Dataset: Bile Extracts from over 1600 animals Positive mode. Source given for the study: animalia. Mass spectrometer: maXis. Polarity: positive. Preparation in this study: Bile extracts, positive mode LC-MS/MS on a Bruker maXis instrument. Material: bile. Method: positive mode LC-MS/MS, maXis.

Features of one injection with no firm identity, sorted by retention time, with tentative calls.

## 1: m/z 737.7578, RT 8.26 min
• 158.194 — 422
• 301.141 — 1068
• 369.382 — 10000 C23H49N2O+
• 370.384 — 2421
• 413.264 — 3840
• 414.267 — 1028
[2M+H]+ of C23H48N2O; a weak lead is 1-decyl-3-dodecylurea, CCCCCCCCCCCCNC(=O)NCCCCCCCCCC or something close to it. Likely class: Organic carbonic acids and derivatives. Another ion of the same compound would help confirm this.

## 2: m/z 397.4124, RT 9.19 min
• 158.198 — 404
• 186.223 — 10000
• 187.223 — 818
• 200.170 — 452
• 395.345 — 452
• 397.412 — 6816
Formula candidates: C25H53N2O+ (score 0.17, explains 44%). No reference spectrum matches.

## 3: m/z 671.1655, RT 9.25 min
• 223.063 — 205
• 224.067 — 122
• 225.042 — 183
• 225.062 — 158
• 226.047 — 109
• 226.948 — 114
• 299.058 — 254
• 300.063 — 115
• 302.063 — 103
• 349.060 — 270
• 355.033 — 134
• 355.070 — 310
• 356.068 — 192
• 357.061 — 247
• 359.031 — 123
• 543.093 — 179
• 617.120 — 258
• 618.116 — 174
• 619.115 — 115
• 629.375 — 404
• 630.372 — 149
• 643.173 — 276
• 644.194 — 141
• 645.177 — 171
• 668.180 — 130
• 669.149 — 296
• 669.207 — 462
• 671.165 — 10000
Neutral losses: CO to 643.173. No formula scored well. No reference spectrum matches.

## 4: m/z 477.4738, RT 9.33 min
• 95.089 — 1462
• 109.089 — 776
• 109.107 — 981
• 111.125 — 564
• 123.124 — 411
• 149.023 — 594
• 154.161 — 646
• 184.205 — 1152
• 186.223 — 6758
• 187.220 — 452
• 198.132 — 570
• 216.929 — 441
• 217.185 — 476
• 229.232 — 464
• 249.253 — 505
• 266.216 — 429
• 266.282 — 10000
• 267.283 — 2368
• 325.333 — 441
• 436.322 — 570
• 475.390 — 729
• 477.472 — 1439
Formula candidates: C31H61N2O+ (score 0.14, explains 40%). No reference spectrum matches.

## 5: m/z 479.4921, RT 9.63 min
• 186.225 — 5933
• 187.229 — 785
• 268.300 — 10000 C18H38N+
• 269.303 — 1821
• 479.492 — 9941 precursor
Likely formula C31H62N2O ([M+H]+, ion C31H63N2O+). A better scan would help confirm this.
Chance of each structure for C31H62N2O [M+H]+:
- CCCCCCCCC=CCCCCCCCCNC(=O)NCCCCCCCCCCCC (in silico): 0.15
- none of these: 0.85

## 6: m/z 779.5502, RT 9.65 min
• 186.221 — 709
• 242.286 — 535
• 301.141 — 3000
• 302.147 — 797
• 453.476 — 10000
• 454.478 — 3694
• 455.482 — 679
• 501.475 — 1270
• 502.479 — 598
Best ion formula, uncertain: C45H80O8P+. Another ion of the same compound would help confirm this.

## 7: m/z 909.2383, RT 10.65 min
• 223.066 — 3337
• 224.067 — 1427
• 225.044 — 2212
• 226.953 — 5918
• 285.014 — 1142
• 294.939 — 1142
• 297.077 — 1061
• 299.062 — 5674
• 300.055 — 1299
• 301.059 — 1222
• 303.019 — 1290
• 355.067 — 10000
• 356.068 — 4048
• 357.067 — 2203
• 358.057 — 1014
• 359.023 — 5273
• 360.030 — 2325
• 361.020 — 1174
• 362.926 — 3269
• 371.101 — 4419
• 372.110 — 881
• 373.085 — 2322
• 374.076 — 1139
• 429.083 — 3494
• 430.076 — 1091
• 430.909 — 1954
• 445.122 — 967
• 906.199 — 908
Reads as siloxane background ion.

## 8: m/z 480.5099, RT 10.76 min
• 145.104 — 268
• 162.051 — 268
• 186.222 — 272 C12H28N+
• 242.271 — 485
• 256.263 — 757 C16H34NO+
• 257.261 — 351
• 270.272 — 272
• 270.313 — 785 C18H40N+
• 284.296 — 1002 C18H38NO+
• 285.311 — 576
• 312.327 — 320 C20H42NO+
• 480.512 — 10000 precursor
Best ion formula, uncertain: C32H66NO+.
Chance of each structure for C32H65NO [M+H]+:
- N-hexadecylhexadecanamide, CCCCCCCCCCCCCCCCNC(=O)CCCCCCCCCCCCCCC: 0.30
- N-tetradecyloctadecanamide, CCCCCCCCCCCCCCCCCC(=O)NCCCCCCCCCCCCCC: 0.08
- N-octadecyltetradecanamide, CCCCCCCCCCCCCCCCCCNC(=O)CCCCCCCCCCCCC: 0.05
- none of these: 0.57

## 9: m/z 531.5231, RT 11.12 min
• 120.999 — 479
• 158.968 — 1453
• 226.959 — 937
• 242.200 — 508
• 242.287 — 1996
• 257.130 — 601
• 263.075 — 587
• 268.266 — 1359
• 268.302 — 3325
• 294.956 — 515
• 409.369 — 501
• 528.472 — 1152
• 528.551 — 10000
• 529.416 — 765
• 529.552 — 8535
Best ion formula, uncertain: C33H68N2NaO+. Another ion of the same compound would help confirm this. Much of the strong signal is not assigned to this ion.

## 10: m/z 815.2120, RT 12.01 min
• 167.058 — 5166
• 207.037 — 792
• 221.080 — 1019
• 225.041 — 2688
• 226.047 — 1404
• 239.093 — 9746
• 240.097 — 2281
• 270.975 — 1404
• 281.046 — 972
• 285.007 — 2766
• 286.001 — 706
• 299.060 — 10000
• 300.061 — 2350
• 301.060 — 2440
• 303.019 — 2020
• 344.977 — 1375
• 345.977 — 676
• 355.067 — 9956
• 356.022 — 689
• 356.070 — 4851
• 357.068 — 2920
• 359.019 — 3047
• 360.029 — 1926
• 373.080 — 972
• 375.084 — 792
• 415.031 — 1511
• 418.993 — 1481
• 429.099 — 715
Reads as siloxane background ion.

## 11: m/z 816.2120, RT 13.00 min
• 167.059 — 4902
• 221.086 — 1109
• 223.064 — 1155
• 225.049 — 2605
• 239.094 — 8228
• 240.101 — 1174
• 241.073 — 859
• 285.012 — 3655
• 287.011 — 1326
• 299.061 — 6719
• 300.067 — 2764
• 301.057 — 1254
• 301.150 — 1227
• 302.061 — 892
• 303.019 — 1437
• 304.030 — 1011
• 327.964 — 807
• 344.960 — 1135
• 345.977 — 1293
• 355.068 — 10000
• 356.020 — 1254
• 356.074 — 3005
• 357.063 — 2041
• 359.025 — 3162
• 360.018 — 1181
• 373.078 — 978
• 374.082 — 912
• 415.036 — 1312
Reads as siloxane background ion.

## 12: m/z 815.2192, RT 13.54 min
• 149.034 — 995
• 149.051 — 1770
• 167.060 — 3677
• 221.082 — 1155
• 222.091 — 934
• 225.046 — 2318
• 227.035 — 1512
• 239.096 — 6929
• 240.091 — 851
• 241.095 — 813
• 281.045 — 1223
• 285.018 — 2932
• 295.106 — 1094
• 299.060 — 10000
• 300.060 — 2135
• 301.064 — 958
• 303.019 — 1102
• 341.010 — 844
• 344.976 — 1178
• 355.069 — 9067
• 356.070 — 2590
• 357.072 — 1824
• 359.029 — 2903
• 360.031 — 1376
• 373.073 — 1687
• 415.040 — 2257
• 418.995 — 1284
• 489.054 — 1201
Reads as siloxane background ion.

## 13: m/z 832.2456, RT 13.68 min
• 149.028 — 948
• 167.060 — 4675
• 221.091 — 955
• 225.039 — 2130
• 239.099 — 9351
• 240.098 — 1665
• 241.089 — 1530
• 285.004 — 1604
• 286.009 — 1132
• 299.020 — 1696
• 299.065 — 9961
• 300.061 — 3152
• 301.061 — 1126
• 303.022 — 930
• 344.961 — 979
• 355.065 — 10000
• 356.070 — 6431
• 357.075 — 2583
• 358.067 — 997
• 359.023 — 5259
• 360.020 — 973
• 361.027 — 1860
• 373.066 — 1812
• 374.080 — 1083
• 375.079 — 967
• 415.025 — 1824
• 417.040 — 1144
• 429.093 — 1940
Reads as siloxane background ion.
